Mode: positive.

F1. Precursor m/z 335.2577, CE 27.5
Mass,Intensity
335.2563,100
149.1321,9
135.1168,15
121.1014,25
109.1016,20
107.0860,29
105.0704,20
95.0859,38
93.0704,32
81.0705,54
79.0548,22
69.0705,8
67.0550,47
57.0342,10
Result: By mass alone: 149.1321 C11H17+, 135.1168 C10H15+, 121.1014 C9H13+, 109.1016 C8H13+, 107.0860 C8H11+, 105.0704 C8H9+, 95.0859 C7H11+, 93.0704 C7H9+, 81.0705 C6H9+, 79.0548 C6H7+, 69.0705 C5H9+, 57.0342 C3H5O+. Formula: undetermined. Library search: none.

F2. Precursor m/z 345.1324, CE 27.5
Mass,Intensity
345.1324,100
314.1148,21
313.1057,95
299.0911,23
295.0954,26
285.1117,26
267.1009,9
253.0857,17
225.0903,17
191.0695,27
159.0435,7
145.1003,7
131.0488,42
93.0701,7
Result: Ion formula C19H21O6+; adduct and structure open.
Peaks:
- 345.1324 C19H21O6+ (precursor)
- 314.1148 C18H18O5+•
- 299.0911 C17H15O5+ (C2H6O lost)
- 295.0954 C18H15O4+ (CH6O2 lost)
- 285.1117 C17H17O4+ (C2H4O2 lost)
- 267.1009 C17H15O3+ (C2H6O3 lost)
- 253.0857 C16H13O3+ (C3H8O3 lost)
- 225.0903 C15H13O2+
- 191.0695 C11H11O3+
- 159.0435 C10H7O2+
- 145.1003 C11H13+
- 131.0488 C9H7O+
- 93.0701 C7H9+

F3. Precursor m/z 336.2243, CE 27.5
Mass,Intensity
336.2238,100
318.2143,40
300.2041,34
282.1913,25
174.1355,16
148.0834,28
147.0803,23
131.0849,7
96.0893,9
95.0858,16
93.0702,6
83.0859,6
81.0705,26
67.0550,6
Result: Precursor loses H2O to 318.2143, 2 H2O to 300.2041. By mass alone: 131.0849 C10H11+, 95.0858 C7H11+, 93.0702 C7H9+, 83.0859 C6H11+, 81.0705 C6H9+. Formula: undetermined. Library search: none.

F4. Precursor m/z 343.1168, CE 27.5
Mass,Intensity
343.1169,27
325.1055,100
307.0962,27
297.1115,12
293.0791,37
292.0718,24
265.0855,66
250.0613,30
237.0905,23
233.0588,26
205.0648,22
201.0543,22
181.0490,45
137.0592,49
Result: Ion formula C19H19O6+; adduct and structure open.
Peaks:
- 343.1169 C19H19O6+ (precursor)
- 307.0962 C19H15O4+ (2 H2O lost)
- 297.1115 C18H17O4+ (CH2O2 lost)
- 265.0855 C17H13O3+ (C2H6O3 lost)
- 237.0905 C16H13O2+
- 205.0648 C15H9O+
- 201.0543 C12H9O3+
- 181.0490 C9H9O4+
- 137.0592 C8H9O2+

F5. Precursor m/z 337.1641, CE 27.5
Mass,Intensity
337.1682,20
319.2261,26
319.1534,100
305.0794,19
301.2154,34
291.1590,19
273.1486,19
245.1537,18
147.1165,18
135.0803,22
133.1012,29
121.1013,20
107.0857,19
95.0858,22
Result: C18H25O6+; most likely C18H24O6 as [M+H]+. No structure assigned.
Structure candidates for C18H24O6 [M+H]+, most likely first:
- Dihydrotetrodecamycin, CC1OC(=O)C2=C1OC1C(O)C3(O)CCCCC3C(C)(C2=O)C1C (0.18)
- CC1C2OC(=O)C3C(=O)C(C)(O)OC2C2CCCCC2C1(C)C3=O (0.06)
- CCCC1C2=C(CCC3=C(CC1CC)C(=O)OC3O)C(O)OC2=O (0.05)
- 2-[3,5-bis(carboxymethyl)-2,4,6-triethylphenyl]acetic acid, CCc1c(CC(=O)O)c(CC)c(CC(=O)O)c(CC)c1CC(=O)O (0.03)
- something else (0.68)
Peaks:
- 337.1682 C18H25O6+ (precursor)
- 319.1534 C18H23O5+ (H2O lost)
- 291.1590 C17H23O4+ (CH2O2 lost)
- 273.1486 C17H21O3+ (CH2O2 + H2O lost)
- 245.1537 C16H21O2+ (C2H4O4 lost)
- 147.1165 C11H15+
- 135.0803 C9H11O+
- 133.1012 C10H13+
- 121.1013 C9H13+
- 107.0857 C8H11+
- 95.0858 C7H11+

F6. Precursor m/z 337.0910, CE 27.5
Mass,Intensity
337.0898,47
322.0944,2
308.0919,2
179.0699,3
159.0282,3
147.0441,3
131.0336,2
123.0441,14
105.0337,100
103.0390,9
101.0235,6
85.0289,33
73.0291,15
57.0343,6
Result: Tentative composition C16H17O8+.
Peaks:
- 337.0898 C16H17O8+ (precursor)
- 123.0441 C7H7O2+
- 105.0337 C7H5O+
- 103.0390 C4H7O3+
- 101.0235 C4H5O3+
- 85.0289 C4H5O2+
- 73.0291 C3H5O2+
- 57.0343 C3H5O+

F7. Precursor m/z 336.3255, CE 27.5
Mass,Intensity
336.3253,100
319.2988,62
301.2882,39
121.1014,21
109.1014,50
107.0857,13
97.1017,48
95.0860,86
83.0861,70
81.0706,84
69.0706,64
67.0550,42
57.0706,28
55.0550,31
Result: A weak lead: FA 22:2 amide, C22H41NO, [M+H]+.
Peaks:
- 336.3253 C22H42NO+ (precursor)
- 319.2988 C22H39O+ (NH3 lost)
- 301.2882 C22H37+ (H2O + NH3 lost)
- 121.1014 C9H13+
- 109.1014 C8H13+
- 107.0857 C8H11+
- 97.1017 C7H13+
- 95.0860 C7H11+
- 83.0861 C6H11+
- 81.0706 C6H9+
- 69.0706 C5H9+
- 67.0550 C5H7+
- 57.0706 C4H9+
- 55.0550 C4H7+

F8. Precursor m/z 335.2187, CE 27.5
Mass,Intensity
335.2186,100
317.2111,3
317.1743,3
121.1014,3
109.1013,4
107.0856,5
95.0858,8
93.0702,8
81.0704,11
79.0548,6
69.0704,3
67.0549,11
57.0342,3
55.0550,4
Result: C18H32NaO4+; most likely C18H32O4 as [M+Na]+. No structure assigned.
Peaks:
- 335.2186 C18H32NaO4+ (precursor)
- 121.1014 C9H13+
- 109.1013 C8H13+
- 107.0856 C8H11+
- 95.0858 C7H11+
- 93.0702 C7H9+
- 81.0704 C6H9+
- 79.0548 C6H7+
- 69.0704 C5H9+
- 67.0549 C5H7+
- 57.0342 C3H5O+
- 55.0550 C4H7+

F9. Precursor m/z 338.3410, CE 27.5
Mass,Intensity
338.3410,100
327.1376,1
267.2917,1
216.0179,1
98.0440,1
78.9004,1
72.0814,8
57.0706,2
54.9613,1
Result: Tentative composition C22H44NO+.
Peaks:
- 338.3410 C22H44NO+ (precursor)
- 72.0814 C4H10N+
- 57.0706 C4H9+

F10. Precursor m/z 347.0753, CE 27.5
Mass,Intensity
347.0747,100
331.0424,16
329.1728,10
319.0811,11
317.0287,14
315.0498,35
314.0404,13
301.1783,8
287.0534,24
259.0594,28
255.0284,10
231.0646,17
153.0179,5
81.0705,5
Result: C17H15O8+; most likely C17H14O8 as [M+H]+. No structure assigned.
Structure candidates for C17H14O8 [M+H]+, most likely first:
- COc1cc(O)c2c(=O)c(OC)c(-c3cc(O)c(O)c(O)c3)oc2c1 (0.14)
- Syringetin, COc1cc(-c2oc3cc(O)cc(O)c3c(=O)c2O)cc(OC)c1O (0.07)
- Dumosol, COc1c(O)cc(-c2oc3cc(O)c(C)c(O)c3c(=O)c2O)cc1O (0.03)
- COc1ccc(-c2oc3cc(O)cc(O)c3c(=O)c2O)c(OC)c1O (0.03)
- something else (0.73)
Peaks:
- 347.0747 C17H15O8+ (precursor)
- 319.0811 C16H15O7+ (CO lost)
- 317.0287 C15H9O8+ (C2H6 lost)
- 315.0498 C16H11O7+ (CH4O lost)
- 259.0594 C14H11O5+ (C3H4O3 lost)
- 231.0646 C13H11O4+
- 153.0179 C7H5O4+
- 81.0705 C6H9+

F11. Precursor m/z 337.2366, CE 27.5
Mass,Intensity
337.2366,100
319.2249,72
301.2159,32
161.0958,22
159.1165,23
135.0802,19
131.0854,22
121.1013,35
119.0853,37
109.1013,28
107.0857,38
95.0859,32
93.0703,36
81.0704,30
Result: C20H33O4+; most likely C20H32O4 as [M+H]+. No structure assigned.
Peaks:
- 337.2366 C20H33O4+ (precursor)
- 301.2159 C20H29O2+ (2 H2O lost)
- 161.0958 C11H13O+
- 159.1165 C12H15+
- 135.0802 C9H11O+
- 131.0854 C10H11+
- 121.1013 C9H13+
- 119.0853 C9H11+
- 109.1013 C8H13+
- 107.0857 C8H11+
- 95.0859 C7H11+
- 93.0703 C7H9+
- 81.0704 C6H9+

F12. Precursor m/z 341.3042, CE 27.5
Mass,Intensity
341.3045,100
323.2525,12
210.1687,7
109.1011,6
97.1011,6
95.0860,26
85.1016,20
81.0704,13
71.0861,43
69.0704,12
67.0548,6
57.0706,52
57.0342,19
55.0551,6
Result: Likely the lipid MG 18:0 (C21H42O4, [M+H-H2O]+).
Peaks:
- 341.3045 C21H41O3+ (precursor)
- 109.1011 C8H13+
- 97.1011 C7H13+
- 95.0860 C7H11+
- 85.1016 C6H13+
- 81.0704 C6H9+
- 71.0861 C5H11+
- 69.0704 C5H9+
- 67.0548 C5H7+
- 57.0706 C4H9+
- 57.0342 C3H5O+
- 55.0551 C4H7+

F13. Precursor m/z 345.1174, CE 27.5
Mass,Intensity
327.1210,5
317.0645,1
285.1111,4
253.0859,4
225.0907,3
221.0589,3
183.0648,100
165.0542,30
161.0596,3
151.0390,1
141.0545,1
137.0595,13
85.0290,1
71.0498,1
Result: [M+H]+ of C15H20O9; a weak lead is Annphenone, COc1cc(OC2OC(CO)C(O)C(O)C2O)cc(O)c1C(C)=O or something close to it.
Structure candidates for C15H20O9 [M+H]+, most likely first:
- Annphenone, COc1cc(OC2OC(CO)C(O)C(O)C2O)cc(O)c1C(C)=O (0.16)
- pleoside, COc1cc(O)c(C(C)=O)c(OC2OC(CO)C(O)C(O)C2O)c1 (0.10)
- something else (0.74)
Peaks:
- 183.0648 C9H11O4+
- 165.0542 C9H9O3+
- 137.0595 C8H9O2+

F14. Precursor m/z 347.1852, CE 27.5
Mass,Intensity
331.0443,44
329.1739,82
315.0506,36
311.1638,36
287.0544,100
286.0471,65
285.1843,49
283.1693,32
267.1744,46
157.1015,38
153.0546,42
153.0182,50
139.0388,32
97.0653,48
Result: C20H27O5+; most likely C20H26O5 as [M+H]+. No structure assigned.
Structure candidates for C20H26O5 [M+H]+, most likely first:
- gibberellin A4 methyl ester, C=C1CC23CC1CCC2C12CCC(O)C(C)(C(=O)O1)C2C3C(=O)OC (0.22)
- gibberellin A20 methyl ester, C=C1CC23CC1(O)CCC2C12CCCC(C)(C(=O)O1)C2C3C(=O)OC (0.06)
- COC(=O)C1C2C3(C)CCCC2(COC3=O)C2CCC3CC12CC3=O (0.04)
- something else (0.68)
Peaks:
- 329.1739 C20H25O4+ (H2O lost)
- 311.1638 C20H23O3+ (2 H2O lost)
- 285.1843 C19H25O2+ (CH2O3 lost)
- 283.1693 C19H23O2+ (CH2O2 + H2O lost)
- 267.1744 C19H23O+ (CH4O4 lost)
- 157.1015 C12H13+
- 153.0546 C8H9O3+
- 153.0182 C7H5O4+
- 139.0388 C7H7O3+
- 97.0653 C6H9O+

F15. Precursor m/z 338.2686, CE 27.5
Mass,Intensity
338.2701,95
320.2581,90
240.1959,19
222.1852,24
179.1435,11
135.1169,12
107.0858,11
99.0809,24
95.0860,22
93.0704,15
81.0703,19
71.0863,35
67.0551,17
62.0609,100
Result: Likely the lipid NAE 18:3;O (C20H35NO3, [M+H]+).
Peaks:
- 338.2701 C20H36NO3+ (precursor)
- 320.2581 C20H34NO2+ (H2O lost)
- 240.1959 C14H26NO2+ (C6H10O lost)
- 222.1852 C14H24NO+
- 179.1435 C12H19O+
- 135.1169 C10H15+
- 107.0858 C8H11+
- 99.0809 C6H11O+
- 95.0860 C7H11+
- 93.0704 C7H9+
- 81.0703 C6H9+
- 71.0863 C5H11+
- 67.0551 C5H7+
- 62.0609 C2H8NO+

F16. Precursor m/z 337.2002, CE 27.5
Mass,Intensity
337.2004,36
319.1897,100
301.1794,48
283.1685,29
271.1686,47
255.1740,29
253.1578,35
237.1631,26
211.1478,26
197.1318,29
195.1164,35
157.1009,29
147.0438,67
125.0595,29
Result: C19H29O5+; most likely C19H28O5 as [M+H]+. No structure assigned.
Structure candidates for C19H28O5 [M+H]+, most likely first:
- O=C1CC2C(CCC2(O)C(=O)CO)C2CCC3CC(O)CCC3C12 (0.07)
- CC12CCC3C(CC(=O)C4C(O)C(O)CCC34CO)C1CCC2=O (0.03)
- something else (0.90)
Peaks:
- 337.2004 C19H29O5+ (precursor)
- 319.1897 C19H27O4+ (H2O lost)
- 301.1794 C19H25O3+ (2 H2O lost)
- 283.1685 C19H23O2+ (3 H2O lost)
- 271.1686 C18H23O2+ (CH6O3 lost)
- 255.1740 C18H23O+ (CH6O4 lost)
- 253.1578 C18H21O+ (CH8O4 lost)
- 237.1631 C18H21+
- 211.1478 C16H19+
- 157.1009 C12H13+
- 147.0438 C9H7O2+
- 125.0595 C7H9O2+

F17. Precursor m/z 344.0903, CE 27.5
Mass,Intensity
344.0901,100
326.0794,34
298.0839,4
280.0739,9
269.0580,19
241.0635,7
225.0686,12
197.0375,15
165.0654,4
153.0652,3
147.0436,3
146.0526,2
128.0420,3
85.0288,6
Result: C13H18N3O6S+; most likely C13H17N3O6S as [M+H]+. No structure assigned.
Peaks:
- 344.0901 C13H18N3O6S+ (precursor)
- 326.0794 C13H16N3O5S+ (H2O lost)
- 241.0635 C10H13N2O3S+
- 225.0686 C10H13N2O2S+
- 197.0375 C8H9N2O2S+
- 165.0654 C8H9N2O2+
- 153.0652 C7H9N2O2+
- 147.0436 C9H7O2+
- 85.0288 C4H5O2+

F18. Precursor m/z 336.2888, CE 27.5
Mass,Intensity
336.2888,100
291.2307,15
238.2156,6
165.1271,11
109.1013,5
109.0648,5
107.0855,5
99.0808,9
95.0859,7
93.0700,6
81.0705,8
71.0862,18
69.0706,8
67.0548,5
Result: C21H38NO2+; most likely C21H37NO2 as [M+H]+. No structure assigned.
Peaks:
- 336.2888 C21H38NO2+ (precursor)
- 165.1271 C11H17O+
- 109.1013 C8H13+
- 109.0648 C7H9O+
- 107.0855 C8H11+
- 99.0808 C6H11O+
- 95.0859 C7H11+
- 93.0700 C7H9+
- 81.0705 C6H9+
- 71.0862 C5H11+
- 69.0706 C5H9+
- 67.0548 C5H7+

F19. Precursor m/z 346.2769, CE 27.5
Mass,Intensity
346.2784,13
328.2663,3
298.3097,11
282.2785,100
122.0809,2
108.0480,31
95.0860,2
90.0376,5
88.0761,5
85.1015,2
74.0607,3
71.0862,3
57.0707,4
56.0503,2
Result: Tentative composition C19H40NO2S+.
Peaks:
- 346.2784 C19H40NO2S+ (precursor)
- 298.3097 C19H40NO+ (OS lost)
- 282.2785 C18H36NO+ (CH4OS lost)
- 108.0480 C3H10NOS+
- 90.0376 C3H8NS+
- 88.0761 C4H10NO+
- 57.0707 C4H9+

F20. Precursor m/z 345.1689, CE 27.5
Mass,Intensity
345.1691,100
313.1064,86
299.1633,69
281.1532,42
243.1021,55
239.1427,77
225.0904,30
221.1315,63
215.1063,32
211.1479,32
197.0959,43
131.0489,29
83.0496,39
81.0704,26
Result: Ion formula C20H25O5+; adduct and structure open.
Peaks:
- 345.1691 C20H25O5+ (precursor)
- 299.1633 C19H23O3+ (CH2O2 lost)
- 281.1532 C19H21O2+ (CH2O2 + H2O lost)
- 243.1021 C15H15O3+
- 239.1427 C17H19O+
- 225.0904 C15H13O2+
- 215.1063 C14H15O2+
- 211.1479 C16H19+
- 197.0959 C14H13O+
- 131.0489 C9H7O+
- 83.0496 C5H7O+
- 81.0704 C6H9+

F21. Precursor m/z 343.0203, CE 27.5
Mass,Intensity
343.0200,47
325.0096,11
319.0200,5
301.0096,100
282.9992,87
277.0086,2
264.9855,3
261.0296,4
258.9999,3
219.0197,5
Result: Likely metal adduct ion.

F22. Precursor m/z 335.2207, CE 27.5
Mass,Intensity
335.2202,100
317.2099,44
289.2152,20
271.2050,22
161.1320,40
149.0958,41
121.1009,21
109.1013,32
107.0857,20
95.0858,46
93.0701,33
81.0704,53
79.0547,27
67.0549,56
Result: Tentative composition C18H32NaO4+.
Peaks:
- 335.2202 C18H32NaO4+ (precursor)
- 317.2099 C18H30NaO3+ (H2O lost)
- 289.2152 C17H30NaO2+ (CH2O2 lost)
- 161.1320 C12H17+
- 149.0958 C10H13O+
- 121.1009 C9H13+
- 109.1013 C8H13+
- 107.0857 C8H11+
- 95.0858 C7H11+
- 93.0701 C7H9+
- 81.0704 C6H9+
- 79.0547 C6H7+
- 67.0549 C5H7+

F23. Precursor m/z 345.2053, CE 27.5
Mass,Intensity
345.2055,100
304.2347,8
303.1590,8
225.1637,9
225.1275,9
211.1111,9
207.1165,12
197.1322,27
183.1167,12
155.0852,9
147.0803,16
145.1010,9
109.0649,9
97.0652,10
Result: C21H29O4+; most likely C21H28O4 as [M+H]+. No structure assigned.
Structure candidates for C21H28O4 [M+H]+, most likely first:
- COC(=O)C1(C)C(=O)CCC2(C)c3ccc(O)c(C(C)C)c3CCC12 (0.21)
- COC(=O)C1(C)CCCC2(C)c3ccc(C(C)C)cc3C(=O)C(O)C12 (0.15)
- COC1c2cc(C(C)C)c(O)cc2C2(C)CCCC3(C)C(=O)OC1C32 (0.03)
- something else (0.61)
Peaks:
- 345.2055 C21H29O4+ (precursor)
- 303.1590 C18H23O4+ (C3H6 lost)
- 225.1637 C17H21+
- 225.1275 C16H17O+
- 211.1111 C15H15O+
- 197.1322 C15H17+
- 183.1167 C14H15+
- 155.0852 C12H11+
- 147.0803 C10H11O+
- 145.1010 C11H13+
- 109.0649 C7H9O+
- 97.0652 C6H9O+

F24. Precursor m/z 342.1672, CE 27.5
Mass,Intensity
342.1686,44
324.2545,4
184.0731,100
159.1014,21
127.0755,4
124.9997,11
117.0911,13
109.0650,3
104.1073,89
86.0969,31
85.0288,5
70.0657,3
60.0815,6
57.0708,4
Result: A weak lead: LPC 5:0, C13H28NO7P, [M+H]+.
Peaks:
- 342.1686 C13H29NO7P+ (precursor)
- 184.0731 C5H15NO4P+
- 159.1014 C8H15O3+
- 124.9997 C2H6O4P+
- 117.0911 C6H13O2+
- 104.1073 C5H14NO+
- 86.0969 C5H12N+
- 85.0288 C4H5O2+
- 60.0815 C3H10N+

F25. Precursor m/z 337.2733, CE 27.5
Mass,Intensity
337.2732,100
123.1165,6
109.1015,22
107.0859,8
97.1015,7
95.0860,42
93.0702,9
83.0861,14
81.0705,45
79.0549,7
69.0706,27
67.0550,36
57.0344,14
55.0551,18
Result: Likely the lipid MG 18:2 (C21H38O4, [M+H-H2O]+).
Peaks:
- 337.2732 C21H37O3+ (precursor)
- 123.1165 C9H15+
- 109.1015 C8H13+
- 107.0859 C8H11+
- 97.1015 C7H13+
- 95.0860 C7H11+
- 93.0702 C7H9+
- 83.0861 C6H11+
- 81.0705 C6H9+
- 79.0549 C6H7+
- 69.0706 C5H9+
- 67.0550 C5H7+
- 57.0344 C3H5O+
- 55.0551 C4H7+

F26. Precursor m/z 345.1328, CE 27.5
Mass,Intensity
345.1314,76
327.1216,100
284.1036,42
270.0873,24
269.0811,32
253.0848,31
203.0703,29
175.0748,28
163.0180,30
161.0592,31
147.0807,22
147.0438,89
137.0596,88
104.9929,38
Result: Formula: undetermined. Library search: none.

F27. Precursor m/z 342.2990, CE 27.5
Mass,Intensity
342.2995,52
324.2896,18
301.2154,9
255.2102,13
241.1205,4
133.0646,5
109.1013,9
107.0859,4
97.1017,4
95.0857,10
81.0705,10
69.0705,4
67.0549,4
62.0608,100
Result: C20H40NO3+; most likely C20H39NO3 as [M+H]+. No structure assigned.
Peaks:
- 342.2995 C20H40NO3+ (precursor)
- 324.2896 C20H38NO2+ (H2O lost)
- 133.0646 C9H9O+
- 109.1013 C8H13+
- 107.0859 C8H11+
- 95.0857 C7H11+
- 81.0705 C6H9+
- 62.0608 C2H8NO+

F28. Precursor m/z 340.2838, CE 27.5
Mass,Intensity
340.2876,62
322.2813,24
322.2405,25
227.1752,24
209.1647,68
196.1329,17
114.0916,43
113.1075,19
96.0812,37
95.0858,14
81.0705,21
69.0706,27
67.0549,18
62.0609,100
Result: By mass alone: 114.0916 C6H12NO+, 113.1075 C6H13N2+, 96.0812 C6H10N+, 95.0858 C7H11+, 81.0705 C6H9+, 69.0706 C5H9+, 67.0549 C5H7+. Formula: undetermined. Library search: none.

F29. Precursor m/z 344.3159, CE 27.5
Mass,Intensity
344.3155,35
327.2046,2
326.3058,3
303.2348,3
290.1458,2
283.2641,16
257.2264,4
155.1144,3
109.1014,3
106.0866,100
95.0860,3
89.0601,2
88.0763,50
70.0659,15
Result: [M+H]+ of C20H41NO3; probably N,N-bis(2-hydroxyethyl)hexadecanamide, CCCCCCCCCCCCCCCC(=O)N(CCO)CCO or a near isomer.
Structure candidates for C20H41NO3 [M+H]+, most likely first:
- N,N-bis(2-hydroxyethyl)hexadecanamide, CCCCCCCCCCCCCCCC(=O)N(CCO)CCO (0.76)
- something else (0.24)
Peaks:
- 344.3155 C20H42NO3+ (precursor)
- 283.2641 C18H35O2+ (C2H7NO lost)
- 106.0866 C4H12NO2+
- 88.0763 C4H10NO+
- 70.0659 C4H8N+

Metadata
Species named by the depositors: Oryza sativa
Acquired on: Q Exactive
Project: Reference metabolome of Oryza sativa, several tissues, redundant spectra removed
